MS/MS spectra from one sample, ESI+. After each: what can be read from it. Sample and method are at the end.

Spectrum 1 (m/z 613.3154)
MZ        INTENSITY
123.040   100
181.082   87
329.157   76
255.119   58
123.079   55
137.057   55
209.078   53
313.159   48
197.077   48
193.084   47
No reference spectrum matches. No formula scored well. RT 9.9 min.

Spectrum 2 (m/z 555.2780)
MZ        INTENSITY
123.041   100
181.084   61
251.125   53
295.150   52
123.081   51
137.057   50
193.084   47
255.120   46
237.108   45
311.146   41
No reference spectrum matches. No formula scored well. RT 10.1 min.

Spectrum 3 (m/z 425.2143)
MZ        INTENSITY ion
165.091   100       C10H13O2+
123.080   55
124.085   42
123.041   33
177.090   33        C11H13O2+
181.083   32
109.100   32        C8H13+
137.096   28        C9H13O+
179.104   25        C9H16NaO2+
195.098   25        C9H16NaO3+
C20H34NaO8+; most likely C20H34O8 as [M+Na]+. No structure assigned. A better scan would help confirm this. Confidence 0.85. RT 10.5 min.

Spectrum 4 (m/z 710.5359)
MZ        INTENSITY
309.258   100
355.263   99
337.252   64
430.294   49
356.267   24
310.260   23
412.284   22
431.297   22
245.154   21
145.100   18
Best ion formula, uncertain: C44H72NO6+. A better scan would help confirm this. RT 10.2 min.

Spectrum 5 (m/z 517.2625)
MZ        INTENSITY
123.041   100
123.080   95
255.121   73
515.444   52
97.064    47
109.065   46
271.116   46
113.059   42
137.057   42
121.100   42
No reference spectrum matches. No formula scored well. By mass alone: 109.065 C7H9O+. RT 10.5 min.

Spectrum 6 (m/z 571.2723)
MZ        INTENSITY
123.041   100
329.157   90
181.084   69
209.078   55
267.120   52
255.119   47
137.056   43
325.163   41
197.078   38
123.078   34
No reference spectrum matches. No formula scored well. RT 9.6 min.

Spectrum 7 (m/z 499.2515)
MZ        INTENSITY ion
123.041   100
255.120   92
181.083   88
123.079   59
197.078   43
97.064    43        C6H9O+
195.099   42        C9H16NaO3+
237.110   42        C11H18NaO4+
139.074   35        C8H11O2+
209.078   35
Best ion formula, uncertain: C23H40NaO10+. Confidence 0.56. RT 9.9 min.

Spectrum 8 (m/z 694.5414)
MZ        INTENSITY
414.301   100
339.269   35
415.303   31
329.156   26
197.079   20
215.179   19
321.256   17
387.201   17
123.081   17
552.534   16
Best ion formula, uncertain: C44H72NO5+. Another ion of the same compound would help confirm this. RT 10.3 min.

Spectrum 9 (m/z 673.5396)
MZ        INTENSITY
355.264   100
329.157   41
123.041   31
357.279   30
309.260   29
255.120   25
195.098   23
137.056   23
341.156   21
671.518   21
Best ion formula, uncertain: C42H73O6+. Another ion of the same compound would help confirm this. RT 10.0 min.

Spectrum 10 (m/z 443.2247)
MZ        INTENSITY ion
123.041   100
123.080   72
255.120   63
237.111   59        C13H17O4+
181.084   52
179.068   36
109.101   36        C8H13+
137.095   35        C9H13O+
109.064   34        C7H9O+
177.089   32
Best ion formula, uncertain: C20H36NaO9+. Confidence 0.74. RT 10.0 min.

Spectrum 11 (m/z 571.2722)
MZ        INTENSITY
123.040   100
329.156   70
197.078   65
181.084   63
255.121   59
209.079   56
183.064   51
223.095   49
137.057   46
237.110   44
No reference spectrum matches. No formula scored well. RT 9.9 min.

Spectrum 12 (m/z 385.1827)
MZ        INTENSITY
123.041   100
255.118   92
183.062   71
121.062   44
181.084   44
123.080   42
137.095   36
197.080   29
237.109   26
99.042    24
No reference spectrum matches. No formula scored well. RT 9.8 min.

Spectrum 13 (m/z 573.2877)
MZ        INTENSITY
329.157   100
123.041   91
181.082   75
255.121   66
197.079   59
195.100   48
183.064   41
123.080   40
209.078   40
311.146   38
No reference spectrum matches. No formula scored well. RT 10.3 min.

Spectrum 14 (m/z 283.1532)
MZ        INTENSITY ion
123.079   100
121.100   37
137.096   32        C9H13O+
109.100   30
105.069   26        C8H9+
95.084    25        C7H11+
151.075   25        C9H11O2+
111.079   23        C7H11O+
97.064    21        C6H9O+
163.111   20        C11H15O+
[M+H]+ of C15H22O5, probably artemisinin, CC1CCC2C(C)C(=O)OC3OC4(C)CCC1C32OO4. Confidence 0.71. RT 10.4 min.
Chance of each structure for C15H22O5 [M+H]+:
  artemisinin, CC1CCC2C(C)C(=O)OC3OC4(C)CCC1C32OO4 (0.71)
  CC1CCC2CC(=O)OC3(C)OC4(C)CCC1C23OO4 (0.05)
  CC1CCC23OOC(C)(O2)C2OC3(C1)C(C)C(=O)C2C (0.04)
  CC1COC2OC3(C)CCC4C(C)C(=O)CC1C24OO3 (0.03)
  other (0.17)

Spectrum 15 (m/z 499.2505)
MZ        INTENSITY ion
123.079   100
123.041   93
255.120   60
124.085   59
181.083   55
137.056   52
137.096   43        C9H13O+
195.099   43
237.111   38        C13H17O4+
197.079   38
Best ion formula, uncertain: C23H40NaO10+. Confidence 0.56. RT 10.4 min.

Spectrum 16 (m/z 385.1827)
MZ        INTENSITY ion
255.120   100
183.063   57        C7H12NaO4+
123.080   43
123.040   41
181.083   30
197.078   30
109.100   27        C8H13+
107.086   24        C8H11+
135.079   23        C9H11O+
121.061   23        C6H10NaO+
Best ion formula, uncertain: C17H30NaO8+. A better scan would help confirm this. Confidence 0.72. RT 10.3 min.

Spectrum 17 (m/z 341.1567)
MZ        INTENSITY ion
209.078   100
123.079   93
183.063   55        C9H11O4+
121.100   41
97.064    34        C6H9O+
109.065   34        C7H9O+
113.056   31        C4H10NaO2+
165.090   30        C10H13O2+
95.084    29        C7H11+
109.100   28        C8H13+
Best ion formula, uncertain: C15H26NaO7+. Another ion of the same compound would help confirm this. Confidence 0.72. RT 10.6 min.

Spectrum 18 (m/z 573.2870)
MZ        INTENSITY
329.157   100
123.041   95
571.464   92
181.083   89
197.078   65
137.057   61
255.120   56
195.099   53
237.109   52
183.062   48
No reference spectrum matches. No formula scored well. RT 9.7 min.

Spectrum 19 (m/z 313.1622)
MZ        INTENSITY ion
123.080   100
181.084   65
95.086    40        C7H11+
183.062   39        C7H12NaO4+
121.100   38
123.042   34
97.065    34        C6H9O+
107.086   28
109.100   25        C8H13+
125.095   23        C8H13O+
Best ion formula, uncertain: C14H26NaO6+. Another ion of the same compound would help confirm this. Confidence 0.68. RT 10.3 min.

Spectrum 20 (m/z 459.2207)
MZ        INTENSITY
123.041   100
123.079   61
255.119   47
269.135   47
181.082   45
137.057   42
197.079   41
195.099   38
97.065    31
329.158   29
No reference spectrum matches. No formula scored well. By mass alone: 97.065 C6H9O+. RT 9.9 min.

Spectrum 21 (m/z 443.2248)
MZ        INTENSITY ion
123.040   100
181.084   56
255.120   48
183.063   46        C7H12NaO4+
237.108   44        C11H18NaO4+
123.079   33
197.077   30
209.079   27
443.223   25
179.105   25        C11H15O2+
Best ion formula, uncertain: C20H36NaO9+. Confidence 0.74. RT 9.3 min.

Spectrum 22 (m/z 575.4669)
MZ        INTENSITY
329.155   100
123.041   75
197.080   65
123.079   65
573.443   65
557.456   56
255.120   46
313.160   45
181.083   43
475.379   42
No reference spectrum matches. No formula scored well. RT 9.5 min.

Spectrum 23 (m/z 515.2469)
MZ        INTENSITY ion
123.041   100
181.083   69
123.079   58
255.119   57
137.057   49
209.078   41
109.100   40        C8H13+
197.079   37
195.100   36
97.065    32        C6H9O+
Best ion formula, uncertain: C21H35N6O9+. The call may need more than this one scan. Confidence 0.78. RT 10.5 min.

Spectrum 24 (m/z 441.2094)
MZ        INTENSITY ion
123.041   100
123.080   54
237.108   51        C11H18NaO4+
255.120   49
193.081   44
197.078   37
195.097   36        C9H16NaO3+
251.126   34        C14H19O4+
181.084   34
179.103   32        C9H16NaO2+
C20H34NaO9+; most likely C20H34O9 as [M+Na]+. No structure assigned. A better scan would help confirm this. Confidence 0.73. RT 10.0 min.

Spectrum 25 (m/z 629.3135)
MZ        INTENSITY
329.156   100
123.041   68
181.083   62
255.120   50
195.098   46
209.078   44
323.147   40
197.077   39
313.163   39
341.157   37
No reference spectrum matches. Candidate ion formulas, none certain: C29H50NaO13+, score 0.26. RT 10.2 min.

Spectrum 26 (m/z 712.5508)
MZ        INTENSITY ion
414.300   100       C26H40NO3+
339.268   33
415.303   28
321.257   14        C24H33+
215.179   11        C16H23+
158.080   9         C7H12NO3+
211.148   7
229.157   7         C16H21O+
340.273   7
161.132   6         C12H17+
[M+H]+ of C44H73NO6; a weak lead is CCCCCC=CCC=CCCCCCCCC(=O)OC1CCC2(C)C(CCC3C2CC(O)C2(C)C(C(C)CCC(=O)NCC(=O)O)CCC32)C1 or something close to it. Likely class: Steroids and steroid derivatives. Confidence 0.58. RT 10.4 min.
Chance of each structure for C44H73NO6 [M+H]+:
  CCCCCC=CCC=CCCCCCCCC(=O)OC1CCC2(C)C(CCC3C2CC(O)C2(C)C(C(C)CCC(=O)NCC(=O)O)CCC32)C1 (0.58)
  other (0.42)

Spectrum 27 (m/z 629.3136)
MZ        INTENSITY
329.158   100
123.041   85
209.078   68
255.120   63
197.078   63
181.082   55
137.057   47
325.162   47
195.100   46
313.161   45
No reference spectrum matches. Candidate ion formulas, none certain: C29H50NaO13+, score 0.25. RT 9.7 min.

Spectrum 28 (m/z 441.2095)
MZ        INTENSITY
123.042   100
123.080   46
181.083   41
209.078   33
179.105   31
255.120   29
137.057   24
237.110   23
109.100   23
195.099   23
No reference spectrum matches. No formula scored well. By mass alone: 109.100 C8H13+. RT 9.4 min.

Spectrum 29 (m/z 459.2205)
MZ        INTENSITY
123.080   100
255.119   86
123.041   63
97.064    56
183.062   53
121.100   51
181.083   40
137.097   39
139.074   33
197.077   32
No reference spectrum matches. No formula scored well. RT 10.5 min.

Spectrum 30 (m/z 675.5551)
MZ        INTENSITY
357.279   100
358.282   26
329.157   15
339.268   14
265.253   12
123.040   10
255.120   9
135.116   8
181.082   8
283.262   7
Best ion formula, uncertain: C42H75O6+. A better scan would help confirm this. RT 10.2 min.

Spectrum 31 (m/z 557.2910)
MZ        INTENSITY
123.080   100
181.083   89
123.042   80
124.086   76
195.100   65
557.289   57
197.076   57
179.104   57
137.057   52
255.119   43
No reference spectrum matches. No formula scored well. RT 10.6 min.

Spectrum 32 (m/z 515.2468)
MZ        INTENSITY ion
123.041   100
255.121   59
181.083   58
223.092   55
123.080   47
139.074   45        C8H11O2+
197.077   44
169.086   42        C9H13O3+
209.077   41
183.063   39        C7H9N3O3+•
Best ion formula, uncertain: C21H35N6O9+. The call may need more than this one scan. Confidence 0.73. RT 9.9 min.

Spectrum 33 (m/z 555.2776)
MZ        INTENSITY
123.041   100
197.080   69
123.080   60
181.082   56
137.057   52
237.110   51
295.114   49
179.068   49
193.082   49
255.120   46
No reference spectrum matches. Candidate ion formulas, none certain: C26H44NaO11+, score 0.19. RT 9.6 min.

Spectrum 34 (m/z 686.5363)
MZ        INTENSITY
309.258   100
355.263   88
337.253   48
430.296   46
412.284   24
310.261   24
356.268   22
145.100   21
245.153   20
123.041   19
C42H72NO6+; most likely C42H71NO6 as [M+H]+. No structure assigned. RT 10.6 min.

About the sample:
Study organism: Homo sapiens
Instrument: maXis
Sample metadata: extract: ethanol; method: C18 RP-UHPLC, positive polarity, Bruker maXis Impact
Dataset: CIAO C18-LC-MS/MS Positive Polarity
